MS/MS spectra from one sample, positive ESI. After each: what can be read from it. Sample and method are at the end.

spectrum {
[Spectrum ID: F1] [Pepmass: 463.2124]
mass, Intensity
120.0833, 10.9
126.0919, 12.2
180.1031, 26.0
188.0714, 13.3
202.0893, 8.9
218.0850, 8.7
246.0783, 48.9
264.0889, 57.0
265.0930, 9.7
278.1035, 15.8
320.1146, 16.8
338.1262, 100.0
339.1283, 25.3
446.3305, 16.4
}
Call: Fragments with one fitting formula: 126.0919 C7H12NO+. Retention 4.9 min.

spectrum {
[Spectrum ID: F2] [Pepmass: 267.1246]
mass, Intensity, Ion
121.0672, 14.0, 
135.0461, 10.5, 
147.0441, 11.7, C9H7O2+
149.0967, 28.0, C10H13O+
151.0402, 13.9, 
153.0572, 12.7, 
157.1035, 9.2, 
161.0992, 9.8, 
165.0556, 100.0, C9H9O3+
166.0609, 9.9, 
185.0987, 9.3, 
189.0928, 20.2, 
203.1078, 20.9, C13H15O2+
207.1042, 31.3, 
}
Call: Tentative composition C14H19O5+. A better scan would help confirm this. (p = 0.81). Retention 5.0 min.

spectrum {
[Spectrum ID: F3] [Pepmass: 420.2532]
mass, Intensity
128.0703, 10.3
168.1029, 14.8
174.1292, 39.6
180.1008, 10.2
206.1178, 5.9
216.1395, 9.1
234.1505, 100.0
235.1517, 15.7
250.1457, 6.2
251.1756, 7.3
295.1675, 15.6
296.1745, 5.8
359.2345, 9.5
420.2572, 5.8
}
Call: Tentative composition C22H34N3O5+. Retention 5.0 min.

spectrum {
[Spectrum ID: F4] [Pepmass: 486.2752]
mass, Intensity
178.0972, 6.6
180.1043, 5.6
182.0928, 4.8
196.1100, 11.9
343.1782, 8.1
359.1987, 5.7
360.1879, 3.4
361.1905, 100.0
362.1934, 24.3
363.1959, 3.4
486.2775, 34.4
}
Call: No confident match or formula. Retention 5.0 min.

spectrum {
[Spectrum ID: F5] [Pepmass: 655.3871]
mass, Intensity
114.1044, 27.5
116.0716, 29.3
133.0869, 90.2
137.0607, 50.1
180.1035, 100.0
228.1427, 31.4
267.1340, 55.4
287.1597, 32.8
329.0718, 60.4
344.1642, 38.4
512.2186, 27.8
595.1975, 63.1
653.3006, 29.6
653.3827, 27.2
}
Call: Fragments with one fitting formula: 137.0607 C8H9O2+, 116.0716 C5H10NO2+. Retention 5.0 min.

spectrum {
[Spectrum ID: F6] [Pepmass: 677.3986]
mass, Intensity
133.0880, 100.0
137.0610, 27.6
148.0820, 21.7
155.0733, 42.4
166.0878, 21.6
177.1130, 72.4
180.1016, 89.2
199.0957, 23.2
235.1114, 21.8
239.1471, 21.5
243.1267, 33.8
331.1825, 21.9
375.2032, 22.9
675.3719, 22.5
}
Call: Unassigned. Retention 5.0 min.

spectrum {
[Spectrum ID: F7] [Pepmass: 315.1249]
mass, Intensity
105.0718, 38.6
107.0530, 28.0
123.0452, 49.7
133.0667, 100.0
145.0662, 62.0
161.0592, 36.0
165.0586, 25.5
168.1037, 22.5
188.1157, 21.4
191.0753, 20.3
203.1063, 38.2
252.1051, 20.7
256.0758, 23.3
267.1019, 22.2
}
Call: Tentative composition C18H19O5+. A better scan would help confirm this. Much of the strong signal is not assigned to this ion. Retention 5.0 min.

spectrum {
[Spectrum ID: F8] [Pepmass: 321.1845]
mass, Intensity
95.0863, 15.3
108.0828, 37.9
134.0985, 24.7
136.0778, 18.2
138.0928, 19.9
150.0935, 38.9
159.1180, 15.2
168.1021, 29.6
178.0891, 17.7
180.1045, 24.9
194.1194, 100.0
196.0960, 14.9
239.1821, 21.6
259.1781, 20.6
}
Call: Fragments with one fitting formula: 95.0863 C7H11+. Retention 5.1 min.

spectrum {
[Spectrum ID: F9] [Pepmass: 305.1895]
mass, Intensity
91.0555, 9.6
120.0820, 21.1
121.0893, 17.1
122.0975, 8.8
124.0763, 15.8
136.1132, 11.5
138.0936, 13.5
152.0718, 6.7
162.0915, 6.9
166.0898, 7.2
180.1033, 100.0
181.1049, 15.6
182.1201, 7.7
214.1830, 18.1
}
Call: Unknown. Retention 5.2 min.

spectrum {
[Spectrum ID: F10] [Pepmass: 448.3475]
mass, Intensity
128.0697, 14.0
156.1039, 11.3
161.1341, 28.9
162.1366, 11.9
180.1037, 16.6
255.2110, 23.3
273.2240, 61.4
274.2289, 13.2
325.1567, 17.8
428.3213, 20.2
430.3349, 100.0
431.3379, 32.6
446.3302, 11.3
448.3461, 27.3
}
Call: Mass differences fit H2O to 430.3349. Retention 5.2 min.

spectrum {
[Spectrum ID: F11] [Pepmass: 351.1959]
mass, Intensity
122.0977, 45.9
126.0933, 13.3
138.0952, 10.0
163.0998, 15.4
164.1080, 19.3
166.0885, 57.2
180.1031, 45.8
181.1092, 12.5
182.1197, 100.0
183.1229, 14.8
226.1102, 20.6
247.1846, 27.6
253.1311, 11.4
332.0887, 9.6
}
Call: Unknown. Retention 5.2 min.

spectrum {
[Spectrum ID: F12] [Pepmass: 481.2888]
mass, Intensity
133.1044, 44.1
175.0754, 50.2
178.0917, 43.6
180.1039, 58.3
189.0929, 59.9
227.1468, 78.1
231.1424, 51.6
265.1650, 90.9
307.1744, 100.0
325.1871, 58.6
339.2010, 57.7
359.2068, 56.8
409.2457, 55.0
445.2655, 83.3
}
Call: Tentative composition C28H42NaO5+. This ion alone may not settle the call. Much of the strong signal is not assigned to this ion. Retention 5.3 min.

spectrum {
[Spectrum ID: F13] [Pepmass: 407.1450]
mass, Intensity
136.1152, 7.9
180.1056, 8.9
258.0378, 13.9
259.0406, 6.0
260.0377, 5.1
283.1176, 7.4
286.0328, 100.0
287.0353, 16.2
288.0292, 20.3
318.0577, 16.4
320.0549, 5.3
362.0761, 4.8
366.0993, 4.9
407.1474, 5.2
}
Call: Reads as metal adduct ion. (p = 0.53). Retention 5.4 min.

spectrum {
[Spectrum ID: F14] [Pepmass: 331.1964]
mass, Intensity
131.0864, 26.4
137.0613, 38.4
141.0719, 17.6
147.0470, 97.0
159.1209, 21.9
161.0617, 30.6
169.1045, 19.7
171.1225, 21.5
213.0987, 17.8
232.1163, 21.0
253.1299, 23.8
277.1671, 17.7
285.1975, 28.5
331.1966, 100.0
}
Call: Fragments with one fitting formula: 131.0864 C10H11+. Retention 5.5 min.

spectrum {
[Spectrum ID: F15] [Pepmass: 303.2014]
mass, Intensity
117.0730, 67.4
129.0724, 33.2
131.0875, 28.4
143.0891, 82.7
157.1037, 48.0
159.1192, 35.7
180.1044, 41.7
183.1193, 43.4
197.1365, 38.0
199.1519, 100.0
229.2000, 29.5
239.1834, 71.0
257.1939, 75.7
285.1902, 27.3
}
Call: Mass differences fit H2O to 285.1902, CH2O2 to 257.1939, CH2O2 + H2O to 239.1834, C2H2O3 to 229.2000. Retention 5.5 min.

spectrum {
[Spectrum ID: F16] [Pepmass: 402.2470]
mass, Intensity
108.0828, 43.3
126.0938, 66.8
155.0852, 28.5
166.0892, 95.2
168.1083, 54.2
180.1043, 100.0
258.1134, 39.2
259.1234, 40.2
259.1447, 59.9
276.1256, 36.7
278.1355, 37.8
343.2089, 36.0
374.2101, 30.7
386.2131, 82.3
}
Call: Fragments with one fitting formula: 155.0852 C12H11+. Retention 5.6 min.

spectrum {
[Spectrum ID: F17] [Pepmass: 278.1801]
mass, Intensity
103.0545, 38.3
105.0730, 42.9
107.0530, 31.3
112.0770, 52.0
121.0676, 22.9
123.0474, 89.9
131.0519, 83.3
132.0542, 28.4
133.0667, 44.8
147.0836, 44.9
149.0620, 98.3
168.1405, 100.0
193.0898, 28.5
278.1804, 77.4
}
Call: No confident match or formula. Retention 5.6 min.

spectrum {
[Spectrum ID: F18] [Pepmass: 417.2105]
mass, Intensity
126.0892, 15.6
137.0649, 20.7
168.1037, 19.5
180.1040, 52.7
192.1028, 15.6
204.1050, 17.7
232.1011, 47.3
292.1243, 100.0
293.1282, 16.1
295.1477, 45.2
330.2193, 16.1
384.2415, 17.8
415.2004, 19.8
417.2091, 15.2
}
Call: No annotation. Retention 5.7 min.

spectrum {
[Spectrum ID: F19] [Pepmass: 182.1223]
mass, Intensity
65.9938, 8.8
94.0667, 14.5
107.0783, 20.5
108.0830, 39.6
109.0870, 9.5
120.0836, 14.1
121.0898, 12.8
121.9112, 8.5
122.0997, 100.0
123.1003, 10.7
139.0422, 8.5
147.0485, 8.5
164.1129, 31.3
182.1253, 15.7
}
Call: No confident match or formula. Retention 5.7 min.

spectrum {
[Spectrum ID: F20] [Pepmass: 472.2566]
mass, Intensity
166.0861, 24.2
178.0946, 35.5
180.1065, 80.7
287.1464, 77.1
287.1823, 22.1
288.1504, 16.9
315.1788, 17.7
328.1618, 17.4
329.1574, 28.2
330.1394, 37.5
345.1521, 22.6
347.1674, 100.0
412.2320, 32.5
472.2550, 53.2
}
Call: Not annotated. Retention 5.8 min.

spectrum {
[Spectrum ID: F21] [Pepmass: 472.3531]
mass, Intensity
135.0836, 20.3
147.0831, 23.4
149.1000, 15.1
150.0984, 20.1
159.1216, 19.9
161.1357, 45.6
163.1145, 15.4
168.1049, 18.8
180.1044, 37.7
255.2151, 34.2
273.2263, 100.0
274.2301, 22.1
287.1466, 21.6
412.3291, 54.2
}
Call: Mass differences fit C2H4O2 to 412.3291. Retention 5.9 min.

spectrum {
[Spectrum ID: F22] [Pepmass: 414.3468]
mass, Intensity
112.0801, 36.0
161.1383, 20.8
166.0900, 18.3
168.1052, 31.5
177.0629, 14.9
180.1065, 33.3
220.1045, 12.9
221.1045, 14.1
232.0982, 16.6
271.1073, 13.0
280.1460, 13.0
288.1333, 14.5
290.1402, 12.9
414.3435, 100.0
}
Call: Tentative composition C26H44N3O+. This ion alone may not settle the call. Much of the strong signal is not assigned to this ion. Retention 5.9 min.

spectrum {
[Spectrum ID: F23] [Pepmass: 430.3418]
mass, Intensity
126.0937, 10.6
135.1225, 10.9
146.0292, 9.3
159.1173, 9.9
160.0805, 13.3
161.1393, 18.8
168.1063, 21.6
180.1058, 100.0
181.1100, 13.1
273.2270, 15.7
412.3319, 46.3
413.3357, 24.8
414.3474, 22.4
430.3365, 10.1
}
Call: Mass differences fit H2O to 412.3319. Fragments with one fitting formula: 161.1393 C6H17N4O+, 159.1173 C12H15+. Retention 6.2 min.

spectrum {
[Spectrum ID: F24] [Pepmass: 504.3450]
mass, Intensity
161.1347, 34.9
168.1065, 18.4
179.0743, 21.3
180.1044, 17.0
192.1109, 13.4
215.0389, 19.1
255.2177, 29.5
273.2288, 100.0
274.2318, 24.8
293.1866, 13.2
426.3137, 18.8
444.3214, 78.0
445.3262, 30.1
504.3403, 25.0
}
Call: Mass differences fit C2H4O2 to 444.3214. Retention 6.4 min.

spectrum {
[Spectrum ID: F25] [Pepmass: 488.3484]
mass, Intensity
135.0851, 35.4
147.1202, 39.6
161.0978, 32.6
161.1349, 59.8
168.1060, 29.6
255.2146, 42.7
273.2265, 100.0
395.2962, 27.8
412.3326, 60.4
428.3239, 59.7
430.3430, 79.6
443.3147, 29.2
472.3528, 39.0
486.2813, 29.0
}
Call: Tentative composition C28H46N3O4+. Retention 6.4 min.

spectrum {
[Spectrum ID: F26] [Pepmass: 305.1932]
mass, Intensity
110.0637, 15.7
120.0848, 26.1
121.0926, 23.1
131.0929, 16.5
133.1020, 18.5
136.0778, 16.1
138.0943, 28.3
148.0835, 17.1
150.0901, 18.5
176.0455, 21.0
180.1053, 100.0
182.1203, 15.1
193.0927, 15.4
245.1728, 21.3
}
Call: Mass differences fit C2H4O2 to 245.1728. Fragments with one fitting formula: 133.1020 C10H13+. Retention 6.6 min.

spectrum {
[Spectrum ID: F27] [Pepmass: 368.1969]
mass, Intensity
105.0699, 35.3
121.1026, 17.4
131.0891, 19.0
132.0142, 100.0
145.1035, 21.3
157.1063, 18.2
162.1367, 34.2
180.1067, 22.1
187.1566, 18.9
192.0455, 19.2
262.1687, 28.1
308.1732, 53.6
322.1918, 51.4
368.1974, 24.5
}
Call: Mass differences fit CH2O2 to 322.1918. Fragments with one fitting formula: 105.0699 C8H9+. Retention 6.6 min.

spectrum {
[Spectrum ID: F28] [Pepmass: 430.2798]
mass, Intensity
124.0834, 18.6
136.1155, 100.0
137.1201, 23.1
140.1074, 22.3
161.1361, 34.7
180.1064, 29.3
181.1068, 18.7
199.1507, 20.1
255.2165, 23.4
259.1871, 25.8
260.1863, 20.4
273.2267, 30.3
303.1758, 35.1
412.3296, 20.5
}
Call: Fragments with one fitting formula: 140.1074 C8H14NO+. Retention 6.6 min.

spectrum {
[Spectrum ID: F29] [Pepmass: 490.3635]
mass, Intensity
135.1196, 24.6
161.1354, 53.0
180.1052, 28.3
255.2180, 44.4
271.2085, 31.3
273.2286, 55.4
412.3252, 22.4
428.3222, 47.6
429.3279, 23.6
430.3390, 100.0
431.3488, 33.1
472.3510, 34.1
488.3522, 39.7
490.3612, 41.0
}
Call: Mass differences fit H2O to 472.3510, C2H4O2 to 430.3390. Retention 6.7 min.

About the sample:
The study covers: Homo sapiens, Rattus norvegicus
Instrument: maXis
Preparation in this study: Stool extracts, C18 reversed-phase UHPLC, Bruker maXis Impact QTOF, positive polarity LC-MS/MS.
Material: stool
Method: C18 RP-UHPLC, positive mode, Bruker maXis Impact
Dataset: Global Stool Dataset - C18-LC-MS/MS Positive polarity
Tags: Stool
